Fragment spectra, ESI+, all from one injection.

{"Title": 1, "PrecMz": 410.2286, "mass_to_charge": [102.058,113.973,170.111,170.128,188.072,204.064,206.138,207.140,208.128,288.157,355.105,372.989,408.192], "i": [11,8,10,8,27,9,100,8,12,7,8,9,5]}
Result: Ranked ion formulas (unconfirmed): C16H38NNaO7P+, score 0.58; C18H37NO7P+, score 0.18. Retention 1.2 min.

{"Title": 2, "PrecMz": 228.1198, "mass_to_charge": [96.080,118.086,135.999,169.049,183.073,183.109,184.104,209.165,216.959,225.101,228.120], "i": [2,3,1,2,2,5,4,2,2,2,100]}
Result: Tentative composition C9H19NNaO4+. Another ion of the same compound would help confirm this. Retention 1.2 min.

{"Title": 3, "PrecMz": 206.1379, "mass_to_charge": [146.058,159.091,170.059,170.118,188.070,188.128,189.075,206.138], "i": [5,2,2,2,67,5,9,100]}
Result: The ion is C9H20NO4+. Retention 1.2 min.

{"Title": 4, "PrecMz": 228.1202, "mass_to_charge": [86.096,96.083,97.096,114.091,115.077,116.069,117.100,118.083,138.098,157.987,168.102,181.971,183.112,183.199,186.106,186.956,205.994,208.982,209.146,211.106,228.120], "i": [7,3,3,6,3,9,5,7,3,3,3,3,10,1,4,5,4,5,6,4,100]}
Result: The ion is C9H19NNaO4+. Another ion of the same compound would help confirm this. Retention 1.3 min.

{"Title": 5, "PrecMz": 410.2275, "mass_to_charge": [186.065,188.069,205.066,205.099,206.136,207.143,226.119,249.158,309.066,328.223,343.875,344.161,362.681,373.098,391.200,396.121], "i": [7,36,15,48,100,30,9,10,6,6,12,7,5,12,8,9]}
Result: Ranked ion formulas (unconfirmed): C20H32N3O6+, score 0.10. Retention 1.3 min.

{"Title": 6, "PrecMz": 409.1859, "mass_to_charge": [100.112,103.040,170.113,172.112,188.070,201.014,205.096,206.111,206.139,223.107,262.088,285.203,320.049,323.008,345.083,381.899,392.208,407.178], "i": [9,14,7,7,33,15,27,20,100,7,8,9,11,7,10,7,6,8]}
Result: Tentative composition C22H25N4O4+. This scan alone may not settle the call. Retention 1.3 min.

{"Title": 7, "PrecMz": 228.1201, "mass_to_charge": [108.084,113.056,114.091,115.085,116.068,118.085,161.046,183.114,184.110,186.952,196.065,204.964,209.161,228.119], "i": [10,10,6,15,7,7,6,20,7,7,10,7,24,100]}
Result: The ion is C9H19NNaO4+. Another ion of the same compound would help confirm this. Retention 1.4 min.

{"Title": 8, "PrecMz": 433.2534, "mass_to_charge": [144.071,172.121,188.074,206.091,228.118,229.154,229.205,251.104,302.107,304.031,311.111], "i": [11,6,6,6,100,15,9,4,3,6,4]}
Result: [2M+Na]+ of C9H19NO4; best candidate, uncertain: Dexpanthenol, CC(C)(CO)C(O)C(=O)NCCCO. Another ion of the same compound would help confirm this. Retention 1.4 min.
Fragment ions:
- 228.118 C9H19NNaO4+

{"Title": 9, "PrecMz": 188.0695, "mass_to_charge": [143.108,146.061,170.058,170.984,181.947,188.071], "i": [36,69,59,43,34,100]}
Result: Tentative composition C11H10NO2+. Retention 1.5 min.
Fragment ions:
- 146.061 C9H8NO+ (C2H2O lost)
- 170.058 C11H8NO+ (H2O lost)
- 188.071 C11H10NO2+ (precursor)

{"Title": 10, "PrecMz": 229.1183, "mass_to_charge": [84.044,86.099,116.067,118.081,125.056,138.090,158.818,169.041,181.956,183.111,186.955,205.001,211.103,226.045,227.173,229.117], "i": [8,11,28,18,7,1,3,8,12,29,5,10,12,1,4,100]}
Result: C10H17N2O4+; most likely C10H16N2O4 as [M+H]+. No structure assigned. Retention 1.5 min.

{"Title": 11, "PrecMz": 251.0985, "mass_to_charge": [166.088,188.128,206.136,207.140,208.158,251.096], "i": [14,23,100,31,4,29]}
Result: The ion is C10H16N2NaO4+. Another ion of the same compound would help confirm this. Some main peaks are unassigned, so the spectrum may be mixed. Retention 1.5 min.

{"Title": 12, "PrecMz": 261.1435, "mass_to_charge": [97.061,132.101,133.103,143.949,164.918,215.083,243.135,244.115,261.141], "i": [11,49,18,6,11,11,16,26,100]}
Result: C11H21N2O5+; most likely C11H20N2O5 as [M+H]+. No structure assigned. Class: Carboxylic acids and derivatives. Retention 1.5 min.
Fragment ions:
- 132.101 C6H14NO2+ (C5H7NO3 lost)
- 243.135 C11H19N2O4+ (H2O lost)
- 244.115 C11H18NO5+ (NH3 lost)
- 261.141 C11H21N2O5+ (precursor)
Possible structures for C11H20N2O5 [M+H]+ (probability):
- gamma-Glutamylleucine, CC(C)CC(NC(=O)CCC(N)C(=O)O)C(=O)O, p=0.20
- 2-[[(4S)-4-amino-4-carboxybutanoyl]amino]hexanoic acid, CCCCC(NC(=O)CCC(N)C(=O)O)C(=O)O, p=0.13
- gamma-Glu-Ile, CCC(C)C(NC(=O)CCC(N)C(=O)O)C(=O)O, p=0.11
- CCOC(=O)C(C)CNC(=O)CCC(N)C(=O)O, p=0.04
- other, p=0.52

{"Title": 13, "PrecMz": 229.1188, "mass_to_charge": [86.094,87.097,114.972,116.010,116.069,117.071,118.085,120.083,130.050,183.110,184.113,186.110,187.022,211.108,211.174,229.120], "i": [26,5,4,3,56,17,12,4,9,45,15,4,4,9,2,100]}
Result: The ion is C10H17N2O4+. This scan alone may not settle the call. Retention 1.5 min.

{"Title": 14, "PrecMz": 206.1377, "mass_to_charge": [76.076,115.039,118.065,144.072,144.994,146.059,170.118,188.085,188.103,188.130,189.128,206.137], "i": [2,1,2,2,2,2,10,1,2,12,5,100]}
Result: [M+H]+ of C9H19NO4; best candidate, uncertain: Dexpanthenol, CC(C)(CO)C(O)C(=O)NCCCO. Retention 1.5 min.
Fragment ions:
- 76.076 C3H10NO+ (C6H10O3 lost)
- 118.065 C8H8N+ (CH12O4 lost)
- 170.118 C9H16NO2+ (2 H2O lost)
- 188.130 C9H18NO3+ (H2O lost)
- 206.137 C9H20NO4+ (precursor)
Possible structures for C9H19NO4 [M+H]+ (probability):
- Dexpanthenol, CC(C)(CO)C(O)C(=O)NCCCO, p=0.62
- CC(O)CNC(=O)C(O)C(C)(C)CO (in silico), p=0.06
- other, p=0.32

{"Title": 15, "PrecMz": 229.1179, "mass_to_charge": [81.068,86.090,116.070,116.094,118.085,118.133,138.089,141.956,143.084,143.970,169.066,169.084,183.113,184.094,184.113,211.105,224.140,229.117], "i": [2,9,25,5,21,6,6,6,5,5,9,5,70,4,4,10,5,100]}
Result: C10H17N2O4+; most likely C10H16N2O4 as [M+H]+. No structure assigned. Class: Carboxylic acids and derivatives. Retention 1.6 min.
Fragment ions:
- 116.070 C5H10NO2+ (C5H7NO2 lost)
- 118.085 C5H12NO2+ (C5H5NO2 lost)
- 169.084 C9H13O3+ (CH4N2O lost)
- 183.113 C9H15N2O2+ (CH2O2 lost)
- 211.105 C10H15N2O3+ (H2O lost)
- 229.117 C10H17N2O4+ (precursor)
Possible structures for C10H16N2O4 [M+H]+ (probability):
- Pyroglutamylvaline, CC(C)C(NC(=O)C1CCC(=O)N1)C(=O)O, p=0.30
- 3-(3,6-dioxo-5-propan-2-ylpiperazin-2-yl)propanoic acid, CC(C)C1NC(=O)C(CCC(=O)O)NC1=O, p=0.11
- other, p=0.59

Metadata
Sample origin: Homo sapiens
MS platform: maXis
Preparation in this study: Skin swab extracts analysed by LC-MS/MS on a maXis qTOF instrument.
Sample metadata: material: skin swab extract
Dataset: skin swabs
